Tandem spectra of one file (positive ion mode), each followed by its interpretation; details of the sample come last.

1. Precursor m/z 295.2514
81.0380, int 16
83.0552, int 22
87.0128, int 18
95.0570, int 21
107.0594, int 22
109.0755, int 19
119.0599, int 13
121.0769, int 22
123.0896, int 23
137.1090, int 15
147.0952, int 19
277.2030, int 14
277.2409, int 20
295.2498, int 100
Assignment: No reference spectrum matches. No confident formula. Retention time: 6.0 min.

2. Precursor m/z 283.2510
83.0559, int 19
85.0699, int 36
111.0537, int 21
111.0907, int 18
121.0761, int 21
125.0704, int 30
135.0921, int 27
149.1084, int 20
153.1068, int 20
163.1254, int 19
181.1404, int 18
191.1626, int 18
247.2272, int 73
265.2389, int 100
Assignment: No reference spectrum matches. No confident formula. Losses from the precursor: H2O to 265.2389. Retention time: 6.2 min.

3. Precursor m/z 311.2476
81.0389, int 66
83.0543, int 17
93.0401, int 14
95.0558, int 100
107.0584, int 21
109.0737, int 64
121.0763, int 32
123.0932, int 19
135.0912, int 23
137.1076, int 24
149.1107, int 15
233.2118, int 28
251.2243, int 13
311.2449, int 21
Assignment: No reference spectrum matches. No confident formula. Losses from the precursor: C2H4O2 to 251.2243. Fragments with one fitting formula: 137.1076 C8H13N2+, 135.0912 C8H11N2+, 121.0763 C7H9N2+. Retention time: 6.2 min.

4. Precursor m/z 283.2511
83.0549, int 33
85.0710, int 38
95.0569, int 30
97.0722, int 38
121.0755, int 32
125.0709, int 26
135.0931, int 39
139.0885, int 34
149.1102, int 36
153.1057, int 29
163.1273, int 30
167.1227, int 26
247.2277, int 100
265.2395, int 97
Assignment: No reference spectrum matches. No confident formula. Losses from the precursor: H2O to 265.2395, 2 H2O to 247.2277. Retention time: 6.3 min.

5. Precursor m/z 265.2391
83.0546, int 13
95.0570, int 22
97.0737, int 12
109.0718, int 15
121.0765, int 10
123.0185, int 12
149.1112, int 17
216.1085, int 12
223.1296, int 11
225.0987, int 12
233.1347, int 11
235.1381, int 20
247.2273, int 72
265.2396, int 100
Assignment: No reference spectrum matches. No confident formula. Losses from the precursor: H2O to 247.2273. Fragments with one fitting formula: 121.0765 C7H9N2+. Retention time: 6.3 min.

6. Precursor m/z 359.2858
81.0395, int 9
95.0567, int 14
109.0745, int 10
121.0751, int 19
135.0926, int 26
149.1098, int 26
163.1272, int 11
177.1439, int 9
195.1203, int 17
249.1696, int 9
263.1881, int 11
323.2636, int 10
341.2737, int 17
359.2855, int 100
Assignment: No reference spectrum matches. No confident formula. Losses from the precursor: H2O to 341.2737, 2 H2O to 323.2636. Retention time: 6.0 min.

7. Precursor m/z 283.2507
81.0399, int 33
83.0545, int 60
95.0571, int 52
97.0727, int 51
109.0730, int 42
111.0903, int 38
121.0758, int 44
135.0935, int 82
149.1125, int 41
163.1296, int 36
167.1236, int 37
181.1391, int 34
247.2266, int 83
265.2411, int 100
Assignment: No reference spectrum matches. No confident formula. Retention time: 6.2 min.

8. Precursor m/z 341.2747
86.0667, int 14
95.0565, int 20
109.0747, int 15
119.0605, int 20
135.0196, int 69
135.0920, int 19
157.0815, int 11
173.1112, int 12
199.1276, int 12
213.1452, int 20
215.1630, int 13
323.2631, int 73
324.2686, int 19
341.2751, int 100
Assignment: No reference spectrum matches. No confident formula. Losses from the precursor: H2O to 323.2631. Fragments with one fitting formula: 135.0920 C8H11N2+, 119.0605 C7H7N2+. Retention time: 6.0 min.

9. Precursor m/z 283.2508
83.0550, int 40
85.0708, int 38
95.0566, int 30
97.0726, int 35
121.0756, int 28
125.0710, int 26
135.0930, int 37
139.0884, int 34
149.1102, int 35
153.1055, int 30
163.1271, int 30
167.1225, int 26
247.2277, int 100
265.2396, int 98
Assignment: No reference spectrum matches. No confident formula. Losses from the precursor: H2O to 265.2396, 2 H2O to 247.2277. Fragments with one fitting formula: 125.0710 C6H9N2O+. Retention time: 6.3 min.

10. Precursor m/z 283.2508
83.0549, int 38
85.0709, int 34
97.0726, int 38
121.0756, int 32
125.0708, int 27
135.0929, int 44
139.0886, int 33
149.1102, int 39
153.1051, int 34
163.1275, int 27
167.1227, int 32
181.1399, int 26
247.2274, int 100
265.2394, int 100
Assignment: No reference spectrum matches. No confident formula. Losses from the precursor: H2O to 265.2394, 2 H2O to 247.2274. Retention time: 6.3 min.

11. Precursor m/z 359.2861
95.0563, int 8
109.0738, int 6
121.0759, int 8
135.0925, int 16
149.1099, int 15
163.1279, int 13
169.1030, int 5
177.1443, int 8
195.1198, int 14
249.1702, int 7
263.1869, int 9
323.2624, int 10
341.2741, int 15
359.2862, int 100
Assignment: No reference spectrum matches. No confident formula. Losses from the precursor: H2O to 341.2741, 2 H2O to 323.2624. Fragments with one fitting formula: 121.0759 C7H9N2+. Retention time: 6.0 min.

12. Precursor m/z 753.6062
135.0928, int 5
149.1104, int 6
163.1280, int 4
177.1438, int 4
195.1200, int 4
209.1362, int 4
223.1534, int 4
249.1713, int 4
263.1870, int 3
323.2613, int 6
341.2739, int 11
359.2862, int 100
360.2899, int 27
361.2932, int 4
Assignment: Best ion formula, uncertain: C48H81O6+. Some main peaks are unassigned, so the spectrum may be mixed. Retention time: 6.1 min.

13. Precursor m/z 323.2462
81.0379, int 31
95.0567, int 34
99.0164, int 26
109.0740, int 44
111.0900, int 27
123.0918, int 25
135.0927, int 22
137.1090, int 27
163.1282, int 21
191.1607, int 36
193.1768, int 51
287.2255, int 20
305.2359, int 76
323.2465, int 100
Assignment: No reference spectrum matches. No confident formula. Fragments with one fitting formula: 123.0918 C7H11N2+. Retention time: 6.2 min.

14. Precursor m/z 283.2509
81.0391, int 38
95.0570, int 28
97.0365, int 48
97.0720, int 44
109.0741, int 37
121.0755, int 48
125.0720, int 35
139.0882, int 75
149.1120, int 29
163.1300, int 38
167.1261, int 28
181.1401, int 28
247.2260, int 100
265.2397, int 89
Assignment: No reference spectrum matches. No confident formula. Losses from the precursor: H2O to 265.2397. Retention time: 6.2 min.

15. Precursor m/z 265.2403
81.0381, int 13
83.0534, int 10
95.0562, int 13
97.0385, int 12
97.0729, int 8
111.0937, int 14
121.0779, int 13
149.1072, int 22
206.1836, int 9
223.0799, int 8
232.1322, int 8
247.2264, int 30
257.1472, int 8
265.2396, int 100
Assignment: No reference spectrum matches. No confident formula. Fragments with one fitting formula: 149.1072 C9H13N2+. Retention time: 6.2 min.

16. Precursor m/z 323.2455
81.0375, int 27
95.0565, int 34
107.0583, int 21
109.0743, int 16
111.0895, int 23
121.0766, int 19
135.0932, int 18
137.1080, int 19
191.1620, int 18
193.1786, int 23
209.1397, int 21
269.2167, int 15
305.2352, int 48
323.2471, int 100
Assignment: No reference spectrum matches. No confident formula. Fragments with one fitting formula: 137.1080 C8H13N2+. Retention time: 6.2 min.

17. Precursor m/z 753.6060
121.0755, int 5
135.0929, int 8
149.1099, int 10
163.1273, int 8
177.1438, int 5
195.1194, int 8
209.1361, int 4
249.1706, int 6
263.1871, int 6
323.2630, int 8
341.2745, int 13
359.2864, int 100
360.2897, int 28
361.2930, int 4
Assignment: Best ion formula, uncertain: C48H81O6+. Some main peaks are unassigned, so the spectrum may be mixed. Retention time: 6.1 min.

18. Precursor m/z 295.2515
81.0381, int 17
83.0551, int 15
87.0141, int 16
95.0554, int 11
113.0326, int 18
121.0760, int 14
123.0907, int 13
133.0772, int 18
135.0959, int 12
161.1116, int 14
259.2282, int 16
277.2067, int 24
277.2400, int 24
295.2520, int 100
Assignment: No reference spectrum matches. No confident formula. Losses from the precursor: H2O to 277.2400, 2 H2O to 259.2282. Retention time: 6.0 min.

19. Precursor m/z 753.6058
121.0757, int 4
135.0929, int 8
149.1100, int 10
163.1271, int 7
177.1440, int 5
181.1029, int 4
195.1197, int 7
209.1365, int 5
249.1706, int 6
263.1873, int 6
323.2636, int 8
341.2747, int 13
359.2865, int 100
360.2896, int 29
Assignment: Best ion formula, uncertain: C48H81O6+. Some main peaks are unassigned, so the spectrum may be mixed. Retention time: 6.1 min.

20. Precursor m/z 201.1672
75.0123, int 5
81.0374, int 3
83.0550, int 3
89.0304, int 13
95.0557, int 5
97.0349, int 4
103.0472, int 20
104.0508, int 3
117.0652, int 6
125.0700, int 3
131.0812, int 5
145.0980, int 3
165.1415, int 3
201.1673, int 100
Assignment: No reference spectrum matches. No confident formula. Retention time: 6.1 min.

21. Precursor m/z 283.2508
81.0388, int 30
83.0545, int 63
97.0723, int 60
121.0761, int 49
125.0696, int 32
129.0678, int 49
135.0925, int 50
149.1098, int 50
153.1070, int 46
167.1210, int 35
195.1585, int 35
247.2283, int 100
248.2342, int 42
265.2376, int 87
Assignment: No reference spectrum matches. No confident formula. Losses from the precursor: H2O to 265.2376, 2 H2O to 247.2283. Retention time: 6.2 min.

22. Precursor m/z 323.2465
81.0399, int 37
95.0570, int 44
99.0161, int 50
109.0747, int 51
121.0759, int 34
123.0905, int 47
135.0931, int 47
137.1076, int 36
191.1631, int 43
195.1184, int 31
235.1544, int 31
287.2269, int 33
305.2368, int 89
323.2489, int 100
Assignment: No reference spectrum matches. No confident formula. Fragments with one fitting formula: 137.1076 C8H13N2+, 121.0759 C7H9N2+. Retention time: 6.2 min.

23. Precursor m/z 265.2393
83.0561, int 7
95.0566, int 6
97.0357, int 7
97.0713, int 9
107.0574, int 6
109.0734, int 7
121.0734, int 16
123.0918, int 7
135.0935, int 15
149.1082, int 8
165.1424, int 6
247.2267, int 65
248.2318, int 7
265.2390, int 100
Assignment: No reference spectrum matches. No confident formula. Losses from the precursor: H2O to 247.2267. Fragments with one fitting formula: 123.0918 C7H11N2+. Retention time: 6.3 min.

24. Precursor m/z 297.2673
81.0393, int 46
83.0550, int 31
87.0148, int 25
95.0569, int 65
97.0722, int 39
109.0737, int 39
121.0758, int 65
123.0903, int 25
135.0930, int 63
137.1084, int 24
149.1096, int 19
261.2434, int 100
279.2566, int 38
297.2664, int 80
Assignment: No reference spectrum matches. No confident formula. Retention time: 6.4 min.

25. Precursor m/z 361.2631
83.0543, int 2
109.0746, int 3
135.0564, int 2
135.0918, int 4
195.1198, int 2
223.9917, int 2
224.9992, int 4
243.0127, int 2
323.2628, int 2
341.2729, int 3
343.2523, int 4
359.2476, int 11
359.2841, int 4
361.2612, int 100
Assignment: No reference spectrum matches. No confident formula. Fragments with one fitting formula: 135.0918 C8H11N2+. Retention time: 6.3 min.

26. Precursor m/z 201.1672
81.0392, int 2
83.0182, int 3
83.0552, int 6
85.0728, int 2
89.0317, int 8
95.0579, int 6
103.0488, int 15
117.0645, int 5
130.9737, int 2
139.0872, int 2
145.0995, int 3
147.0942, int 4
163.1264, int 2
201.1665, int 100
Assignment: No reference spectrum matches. No confident formula. Retention time: 6.1 min.

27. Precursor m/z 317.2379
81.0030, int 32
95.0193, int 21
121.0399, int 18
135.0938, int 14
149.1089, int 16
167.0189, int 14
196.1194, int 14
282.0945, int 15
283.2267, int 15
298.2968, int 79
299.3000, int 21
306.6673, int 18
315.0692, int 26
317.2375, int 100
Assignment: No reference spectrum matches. No confident formula. Retention time: 6.0 min.

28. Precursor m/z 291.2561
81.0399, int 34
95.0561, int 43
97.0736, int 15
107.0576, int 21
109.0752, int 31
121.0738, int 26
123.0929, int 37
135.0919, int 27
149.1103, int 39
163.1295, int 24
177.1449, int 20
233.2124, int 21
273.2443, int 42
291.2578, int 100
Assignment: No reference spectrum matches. No confident formula. Losses from the precursor: H2O to 273.2443. Fragments with one fitting formula: 135.0919 C8H11N2+. Retention time: 6.0 min.

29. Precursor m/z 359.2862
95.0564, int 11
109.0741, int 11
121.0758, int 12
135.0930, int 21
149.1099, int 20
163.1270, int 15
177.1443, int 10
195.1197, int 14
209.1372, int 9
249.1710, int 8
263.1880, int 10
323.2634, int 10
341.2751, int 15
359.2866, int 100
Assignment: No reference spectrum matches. No confident formula. Losses from the precursor: H2O to 341.2751, 2 H2O to 323.2634. Fragments with one fitting formula: 121.0758 C7H9N2+. Retention time: 6.0 min.

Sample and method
Source: Homo sapiens
MS platform: maXis
Material: feces on swab
Treatment: storage in 95% ethanol
Data set: 20200205 FecalKit LCMS Evaluation
